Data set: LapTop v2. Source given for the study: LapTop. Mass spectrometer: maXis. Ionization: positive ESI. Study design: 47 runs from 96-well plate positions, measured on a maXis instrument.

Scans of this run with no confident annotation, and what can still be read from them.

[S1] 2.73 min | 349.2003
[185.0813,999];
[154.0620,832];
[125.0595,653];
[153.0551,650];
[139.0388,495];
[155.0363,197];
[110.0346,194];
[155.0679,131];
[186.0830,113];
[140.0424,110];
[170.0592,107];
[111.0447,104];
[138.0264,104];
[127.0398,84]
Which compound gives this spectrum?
Best ion formula, uncertain: C20H29O5+. Estimated probability 0.58.
Peak formulas, by exact mass: 111.0447: C6H7O2+ | 125.0595: C7H9O2+ | 127.0398: C6H7O3+ | 139.0388: C7H7O3+ | 153.0551: C8H9O3+ | 154.0620: C8H10O3+• | 185.0813: C9H13O4+

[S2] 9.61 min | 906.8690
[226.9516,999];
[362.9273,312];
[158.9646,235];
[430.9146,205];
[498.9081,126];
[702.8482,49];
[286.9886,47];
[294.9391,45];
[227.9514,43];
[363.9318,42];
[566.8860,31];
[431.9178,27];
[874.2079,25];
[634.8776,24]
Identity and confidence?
Likely salt cluster ion: C15H19O26Na11K+. Estimated probability 0.54.

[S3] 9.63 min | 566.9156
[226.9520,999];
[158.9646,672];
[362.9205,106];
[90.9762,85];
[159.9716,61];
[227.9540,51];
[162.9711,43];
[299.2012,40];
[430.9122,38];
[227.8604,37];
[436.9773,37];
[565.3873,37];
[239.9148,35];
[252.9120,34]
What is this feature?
Reads as inorganic or metal-containing ion. Estimated probability 0.65.

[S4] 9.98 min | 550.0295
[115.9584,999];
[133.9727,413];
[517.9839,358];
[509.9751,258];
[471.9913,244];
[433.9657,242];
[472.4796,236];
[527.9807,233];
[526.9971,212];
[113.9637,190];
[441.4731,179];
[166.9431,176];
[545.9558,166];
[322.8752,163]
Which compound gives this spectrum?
Reads as inorganic or metal-containing ion. Estimated probability 0.65.
